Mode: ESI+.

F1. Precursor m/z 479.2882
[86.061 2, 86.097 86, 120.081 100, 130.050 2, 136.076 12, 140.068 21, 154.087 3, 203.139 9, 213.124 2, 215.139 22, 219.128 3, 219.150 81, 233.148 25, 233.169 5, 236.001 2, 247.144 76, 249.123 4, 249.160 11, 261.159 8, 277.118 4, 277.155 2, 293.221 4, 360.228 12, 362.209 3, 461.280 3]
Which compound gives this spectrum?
C24H39N4O6+; most likely C24H38N4O6 as [M+H]+. No structure assigned. This scan alone may not settle the call. (p = 0.77). Elutes at 2.4 min.
Assigned peaks: m/z 360.228 C20H30N3O3+ (C4H9NO3 lost); m/z 293.221 C17H29N2O2+ (C7H10N2O4 lost); m/z 261.159 C15H21N2O2+; m/z 249.160 C14H21N2O2+; m/z 247.144 C14H19N2O2+; m/z 219.150 C13H19N2O+; m/z 215.139 C10H19N2O3+; m/z 203.139 C9H19N2O3+; m/z 136.076 C8H10NO+; m/z 120.081 C8H10N+; m/z 86.097 C5H12N+

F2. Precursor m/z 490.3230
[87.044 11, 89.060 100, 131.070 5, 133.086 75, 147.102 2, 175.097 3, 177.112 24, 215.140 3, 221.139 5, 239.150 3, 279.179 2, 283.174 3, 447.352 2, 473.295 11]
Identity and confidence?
Likely COCCOCCOCCOCCOCCOCCOCCOCCOCCOCCO (C21H44O11, [M+NH4]+). Class: Organooxygen compounds. (p = 0.71). Elutes at 2.4 min.
Chance of each structure for C21H44O11 [M+NH4]+: COCCOCCOCCOCCOCCOCCOCCOCCOCCOCCO (0.71); something else (0.29)
Assigned peaks: m/z 473.295 C21H45O11+ (NH3 lost); m/z 221.139 C10H21O5+; m/z 177.112 C8H17O4+; m/z 133.086 C6H13O3+; m/z 131.070 C6H11O3+; m/z 89.060 C4H9O2+; m/z 87.044 C4H7O2+

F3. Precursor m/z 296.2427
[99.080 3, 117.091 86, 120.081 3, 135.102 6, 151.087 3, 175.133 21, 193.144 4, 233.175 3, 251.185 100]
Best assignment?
Tentatively CCOCC(C)OCC(C)OCC(C)OCC(C)O (C14H30O5, [M+NH4]+). Class: Organooxygen compounds. (p = 0.62). Elutes at 2.4 min.
Chance of each structure for C14H30O5 [M+NH4]+: CCOCC(C)OCC(C)OCC(C)OCC(C)O (0.62); 2-[2-[2-(2-ethoxypropoxy)propoxy]propoxy]propan-1-ol, CCOC(C)COC(C)COC(C)COC(C)CO (0.06); something else (0.32)
Assigned peaks: m/z 251.185 C12H27O5+ (C2H7N lost); m/z 135.102 C6H15O3+ (C8H19NO2 lost); m/z 117.091 C6H13O2+ (C8H21NO3 lost)

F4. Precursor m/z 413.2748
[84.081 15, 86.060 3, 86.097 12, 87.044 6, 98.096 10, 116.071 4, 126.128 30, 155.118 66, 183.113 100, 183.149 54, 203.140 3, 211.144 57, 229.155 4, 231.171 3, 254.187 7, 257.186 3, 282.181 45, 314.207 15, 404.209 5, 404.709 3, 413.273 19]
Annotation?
Best ion formula, uncertain: C20H37N4O5+. (p = 0.74). Elutes at 2.4 min.
Assigned peaks: m/z 413.273 C20H37N4O5+ (precursor); m/z 314.207 C15H28N3O4+ (C5H9NO lost); m/z 282.181 C14H24N3O3+ (C6H13NO2 lost); m/z 254.187 C13H24N3O2+ (C7H13NO3 lost); m/z 229.155 C11H21N2O3+ (C9H16N2O2 lost); m/z 211.144 C11H19N2O2+; m/z 183.149 C10H19N2O+; m/z 183.113 C9H15N2O2+; m/z 155.118 C8H15N2O+; m/z 126.128 C8H16N+; m/z 98.096 C6H12N+; m/z 87.044 C4H7O2+; m/z 86.097 C5H12N+; m/z 84.081 C5H10N+

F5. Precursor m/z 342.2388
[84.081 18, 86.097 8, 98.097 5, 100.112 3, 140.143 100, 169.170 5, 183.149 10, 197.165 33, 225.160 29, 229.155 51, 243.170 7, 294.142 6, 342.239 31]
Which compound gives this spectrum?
C17H32N3O4+; most likely C17H31N3O4 as [M+H]+. No structure assigned. (p = 0.83). Elutes at 2.5 min.
Assigned peaks: m/z 342.239 C17H32N3O4+ (precursor); m/z 243.170 C12H23N2O3+ (C5H9NO lost); m/z 229.155 C11H21N2O3+ (C6H11NO lost); m/z 225.160 C12H21N2O2+ (C5H11NO2 lost); m/z 197.165 C11H21N2O+ (C6H11NO3 lost); m/z 183.149 C10H19N2O+ (C7H13NO3 lost); m/z 169.170 C10H21N2+ (C7H11NO4 lost); m/z 140.143 C9H18N+; m/z 98.097 C6H12N+; m/z 86.097 C5H12N+; m/z 84.081 C5H10N+

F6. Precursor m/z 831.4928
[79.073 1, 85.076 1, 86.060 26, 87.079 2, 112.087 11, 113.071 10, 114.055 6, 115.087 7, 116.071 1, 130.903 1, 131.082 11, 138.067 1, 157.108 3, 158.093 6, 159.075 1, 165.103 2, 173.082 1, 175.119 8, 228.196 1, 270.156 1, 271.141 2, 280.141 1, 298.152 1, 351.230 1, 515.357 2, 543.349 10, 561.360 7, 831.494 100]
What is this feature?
Low-mass fragments fit 157.108 C6H13N4O+, 131.082 C5H11N2O2+, 115.087 C5H11N2O+, 114.055 C5H8NO2+, 113.071 C5H9N2O+, 86.060 C4H8NO+. Formula: undetermined. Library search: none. Elutes at 2.5 min.

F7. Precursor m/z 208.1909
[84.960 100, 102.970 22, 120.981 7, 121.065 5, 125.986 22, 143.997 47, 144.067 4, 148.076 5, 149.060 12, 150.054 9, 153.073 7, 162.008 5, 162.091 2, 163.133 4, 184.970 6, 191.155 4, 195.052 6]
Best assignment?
Best ion formula, uncertain: C10H26NO3+. The call may need more than this one scan. Some main peaks are unassigned, so the spectrum may be mixed. Elutes at 2.5 min.

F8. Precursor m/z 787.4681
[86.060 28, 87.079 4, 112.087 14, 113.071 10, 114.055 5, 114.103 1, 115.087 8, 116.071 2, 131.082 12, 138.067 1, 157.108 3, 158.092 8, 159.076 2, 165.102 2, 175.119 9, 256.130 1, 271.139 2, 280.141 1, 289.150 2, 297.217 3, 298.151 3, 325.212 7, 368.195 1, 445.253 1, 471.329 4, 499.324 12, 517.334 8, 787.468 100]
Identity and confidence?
Low-mass fragments fit 159.076 C6H11N2O3+, 158.092 C6H12N3O2+, 157.108 C6H13N4O+, 131.082 C5H11N2O2+, 116.071 C5H10NO2+, 115.087 C5H11N2O+, 114.055 C5H8NO2+, 113.071 C5H9N2O+, 112.087 C5H10N3+, 86.060 C4H8NO+. Formula: undetermined. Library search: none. Elutes at 2.5 min.

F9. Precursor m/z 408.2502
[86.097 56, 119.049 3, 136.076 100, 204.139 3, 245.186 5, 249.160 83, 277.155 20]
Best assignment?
Tentatively Tyr-Leu-Ile, CCC(C)C(NC(=O)C(CC(C)C)NC(=O)C(N)Cc1ccc(O)cc1)C(=O)O or a related isomer (C21H33N3O5, [M+H]+). (p = 0.52). Elutes at 2.6 min.
Chance of each structure for C21H33N3O5 [M+H]+: Tyr-Leu-Leu, CC(C)CC(NC(=O)C(CC(C)C)NC(=O)C(N)Cc1ccc(O)cc1)C(=O)O (0.04); Tyr-Leu-Ile, CCC(C)C(NC(=O)C(CC(C)C)NC(=O)C(N)Cc1ccc(O)cc1)C(=O)O (0.04); Neurotensin 11-13, CCC(C)C(NC(=O)C(N)Cc1ccc(O)cc1)C(=O)NC(CC(C)C)C(=O)O (0.03); Leu-Tyr-Ile, CCC(C)C(NC(=O)C(Cc1ccc(O)cc1)NC(=O)C(N)CC(C)C)C(=O)O (0.03); something else (0.86)
Assigned peaks: m/z 277.155 C15H21N2O3+ (C6H13NO2 lost); m/z 249.160 C14H21N2O2+ (C7H13NO3 lost); m/z 245.186 C12H25N2O3+ (C9H9NO2 lost); m/z 136.076 C8H10NO+; m/z 86.097 C5H12N+

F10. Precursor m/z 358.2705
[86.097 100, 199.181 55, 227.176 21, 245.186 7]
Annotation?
C18H36N3O4+; most likely C18H35N3O4 as [M+H]+. No structure assigned. (p = 0.99). Elutes at 2.6 min.
Chance of each structure for C18H35N3O4 [M+H]+: Leu-leu-leu, CC(C)CC(N)C(=O)NC(CC(C)C)C(=O)NC(CC(C)C)C(=O)O (0.15); Ile-Ile-Ile, CCC(C)C(N)C(=O)NC(C(=O)NC(C(=O)O)C(C)CC)C(C)CC (0.04); something else (0.81)
Assigned peaks: m/z 245.186 C12H25N2O3+ (C6H11NO lost); m/z 227.176 C12H23N2O2+ (C6H13NO2 lost); m/z 199.181 C11H23N2O+ (C7H13NO3 lost); m/z 86.097 C5H12N+

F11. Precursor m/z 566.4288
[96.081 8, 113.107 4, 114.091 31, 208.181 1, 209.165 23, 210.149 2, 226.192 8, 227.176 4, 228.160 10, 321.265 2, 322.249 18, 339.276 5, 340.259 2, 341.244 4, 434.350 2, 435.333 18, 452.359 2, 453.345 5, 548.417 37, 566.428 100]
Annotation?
Tentatively O=C1CCCCCNC(=O)CCCCCNC(=O)CCCCCNC(=O)CCCCCNC(=O)CCCCCN1 (C30H55N5O5, [M+H]+). (p = 0.58). Elutes at 2.6 min.
Chance of each structure for C30H55N5O5 [M+H]+: O=C1CCCCCNC(=O)CCCCCNC(=O)CCCCCNC(=O)CCCCCNC(=O)CCCCCN1 (0.58); something else (0.42)
Assigned peaks: m/z 566.428 C30H56N5O5+ (precursor); m/z 548.417 C30H54N5O4+ (H2O lost); m/z 453.345 C24H45N4O4+ (C6H11NO lost); m/z 452.359 C24H46N5O3+ (C6H10O2 lost); m/z 435.333 C24H43N4O3+ (C6H13NO2 lost); m/z 434.350 C24H44N5O2+ (C6H12O3 lost); m/z 341.244 C18H33N2O4+; m/z 340.259 C18H34N3O3+; m/z 339.276 C18H35N4O2+; m/z 322.249 C18H32N3O2+; m/z 228.160 C12H22NO3+; m/z 227.176 C12H23N2O2+; m/z 226.192 C12H24N3O+; m/z 210.149 C12H20NO2+; m/z 209.165 C12H21N2O+; m/z 114.091 C6H12NO+; m/z 113.107 C6H13N2+; m/z 96.081 C6H10N+

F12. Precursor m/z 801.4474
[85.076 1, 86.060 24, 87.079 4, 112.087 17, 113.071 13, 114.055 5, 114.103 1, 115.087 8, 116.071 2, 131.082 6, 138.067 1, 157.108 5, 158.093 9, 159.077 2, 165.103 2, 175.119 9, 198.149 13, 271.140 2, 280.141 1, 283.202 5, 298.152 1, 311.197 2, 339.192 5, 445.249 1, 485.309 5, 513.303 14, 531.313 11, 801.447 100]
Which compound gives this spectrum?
Low-mass fragments fit 165.103 C9H13N2O+, 157.108 C6H13N4O+, 131.082 C5H11N2O2+, 116.071 C5H10NO2+, 115.087 C5H11N2O+, 114.055 C5H8NO2+, 113.071 C5H9N2O+, 86.060 C4H8NO+. Formula: undetermined. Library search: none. Elutes at 2.6 min.

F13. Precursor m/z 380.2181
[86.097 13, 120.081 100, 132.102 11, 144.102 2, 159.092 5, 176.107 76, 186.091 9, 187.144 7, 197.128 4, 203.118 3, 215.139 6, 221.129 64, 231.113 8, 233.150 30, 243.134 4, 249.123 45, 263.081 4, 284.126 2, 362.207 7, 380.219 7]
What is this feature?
Tentatively Phe-Leu-Thr, CC(C)CC(NC(=O)C(N)Cc1ccccc1)C(=O)NC(C(=O)O)C(C)O or a related isomer (C19H29N3O5, [M+H]+). (p = 0.52). Elutes at 2.6 min.
Assigned peaks: m/z 380.219 C19H30N3O5+ (precursor); m/z 362.207 C19H28N3O4+ (H2O lost); m/z 249.123 C13H17N2O3+ (C6H13NO2 lost); m/z 243.134 C11H19N2O4+ (C8H11NO lost); m/z 233.150 C10H21N2O4+ (C9H9NO lost); m/z 231.113 C13H15N2O2+ (C6H15NO3 lost); m/z 221.129 C12H17N2O2+ (C7H13NO3 lost); m/z 215.139 C10H19N2O3+ (C9H11NO2 lost); m/z 197.128 C10H17N2O2+ (C9H13NO3 lost); m/z 187.144 C9H19N2O2+ (C10H11NO3 lost); m/z 186.091 C12H12NO+ (C7H18N2O4 lost); m/z 176.107 C11H14NO+; m/z 159.092 C10H11N2+; m/z 132.102 C6H14NO2+; m/z 120.081 C8H10N+; m/z 86.097 C5H12N+

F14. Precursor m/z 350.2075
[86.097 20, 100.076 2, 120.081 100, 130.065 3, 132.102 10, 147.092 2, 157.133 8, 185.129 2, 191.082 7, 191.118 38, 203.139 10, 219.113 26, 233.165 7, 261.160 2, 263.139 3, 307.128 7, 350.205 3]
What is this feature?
Tentatively Ala-Phe-Ile, CCC(C)C(NC(=O)C(Cc1ccccc1)NC(=O)C(C)N)C(=O)O or a related isomer (C18H27N3O4, [M+H]+). (p = 0.51). Elutes at 2.6 min.
Chance of each structure for C18H27N3O4 [M+H]+: Ala-Phe-Leu, CC(C)CC(NC(=O)C(Cc1ccccc1)NC(=O)C(C)N)C(=O)O (0.16); Ala-Phe-Ile, CCC(C)C(NC(=O)C(Cc1ccccc1)NC(=O)C(C)N)C(=O)O (0.12); something else (0.72)
Assigned peaks: m/z 350.205 C18H28N3O4+ (precursor); m/z 233.165 C14H21N2O+ (C4H7NO3 lost); m/z 219.113 C12H15N2O2+ (C6H13NO2 lost); m/z 203.139 C9H19N2O3+ (C9H9NO lost); m/z 191.118 C11H15N2O+ (C7H13NO3 lost); m/z 191.082 C10H11N2O2+ (C8H17NO2 lost); m/z 157.133 C8H17N2O+ (C10H11NO3 lost); m/z 132.102 C6H14NO2+; m/z 120.081 C8H10N+; m/z 86.097 C5H12N+

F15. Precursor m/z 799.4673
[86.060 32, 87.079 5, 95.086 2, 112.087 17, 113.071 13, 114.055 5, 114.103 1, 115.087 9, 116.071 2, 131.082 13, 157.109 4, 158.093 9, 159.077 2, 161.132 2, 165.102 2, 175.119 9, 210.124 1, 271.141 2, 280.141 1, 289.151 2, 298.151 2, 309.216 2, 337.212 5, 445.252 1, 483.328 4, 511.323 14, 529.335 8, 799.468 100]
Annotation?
Low-mass fragments fit 161.132 C12H17+, 131.082 C5H11N2O2+, 116.071 C5H10NO2+, 115.087 C5H11N2O+, 114.055 C5H8NO2+, 113.071 C5H9N2O+, 95.086 C7H11+, 86.060 C4H8NO+. Formula: undetermined. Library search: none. Elutes at 2.6 min.

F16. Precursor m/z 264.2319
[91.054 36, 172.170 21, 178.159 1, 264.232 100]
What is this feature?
C17H30NO+; most likely C17H30NO as [M]+. No structure assigned. (p = 0.82). Elutes at 2.6 min.
Chance of each structure for C17H30NO [M]+: C[N+](C)(CCCCCCCCO)Cc1ccccc1 (in silico) (0.14); something else (0.86)
Assigned peaks: m/z 264.232 C17H30NO+ (precursor); m/z 172.170 C10H22NO+ (C7H8 lost); m/z 91.054 C7H7+ (C10H23NO lost)

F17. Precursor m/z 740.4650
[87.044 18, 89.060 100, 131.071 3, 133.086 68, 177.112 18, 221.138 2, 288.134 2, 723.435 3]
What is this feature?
Likely HO-PEG16-OH, OCCOCCOCCOCCOCCOCCOCCOCCOCCOCCOCCOCCOCCOCCOCCOCCO (C32H66O17, [M+NH4]+). Class: Organooxygen compounds. (p = 0.83). Elutes at 2.7 min.
Chance of each structure for C32H66O17 [M+NH4]+: HO-PEG16-OH, OCCOCCOCCOCCOCCOCCOCCOCCOCCOCCOCCOCCOCCOCCOCCOCCO (0.83); something else (0.17)
Assigned peaks: m/z 177.112 C8H17O4+; m/z 133.086 C6H13O3+; m/z 89.060 C4H9O2+; m/z 87.044 C4H7O2+

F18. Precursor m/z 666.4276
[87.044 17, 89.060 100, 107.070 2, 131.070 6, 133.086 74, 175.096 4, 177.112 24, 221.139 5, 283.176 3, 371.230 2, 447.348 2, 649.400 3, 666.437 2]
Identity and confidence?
C29H64NO15+; most likely C29H60O15 as [M+NH4]+. No structure assigned. Class: Organooxygen compounds. (p = 0.83). Elutes at 2.7 min.
Chance of each structure for C29H60O15 [M+NH4]+: COCCOCCOCCOCCOCCOCCOCCOCCOCCOCCOCCOCCOCCOCCO (0.16); OCCOCCOCCOCCOCCOCCOCCCOCCOCCOCCOCCOCCOCCOCCO (in silico) (0.06); something else (0.78)
Assigned peaks: m/z 221.139 C10H21O5+; m/z 177.112 C8H17O4+; m/z 175.096 C8H15O4+; m/z 133.086 C6H13O3+; m/z 131.070 C6H11O3+; m/z 89.060 C4H9O2+; m/z 87.044 C4H7O2+

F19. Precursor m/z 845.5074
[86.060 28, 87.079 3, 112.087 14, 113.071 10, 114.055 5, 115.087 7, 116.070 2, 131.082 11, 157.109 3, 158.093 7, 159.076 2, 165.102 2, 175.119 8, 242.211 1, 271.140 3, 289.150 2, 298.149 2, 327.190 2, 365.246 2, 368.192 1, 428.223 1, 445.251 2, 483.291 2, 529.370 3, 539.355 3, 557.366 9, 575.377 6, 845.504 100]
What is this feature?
Low-mass fragments fit 159.076 C6H11N2O3+, 131.082 C5H11N2O2+, 116.070 C5H10NO2+, 115.087 C5H11N2O+, 114.055 C5H8NO2+, 113.071 C5H9N2O+, 86.060 C4H8NO+. Formula: undetermined. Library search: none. Elutes at 2.7 min.

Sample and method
Organism or sample type: Amycolatopsis
Instrument: Q-Exactive
Study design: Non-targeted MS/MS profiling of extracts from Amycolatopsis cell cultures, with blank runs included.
Preparation in this study: Cell culture extracts analysed by LC-MS/MS on a Q-Exactive instrument.
Method: Q-Exactive LC-MS/MS
Material: cell culture extract
Dataset: Amycolatopsis Extracts
Accession: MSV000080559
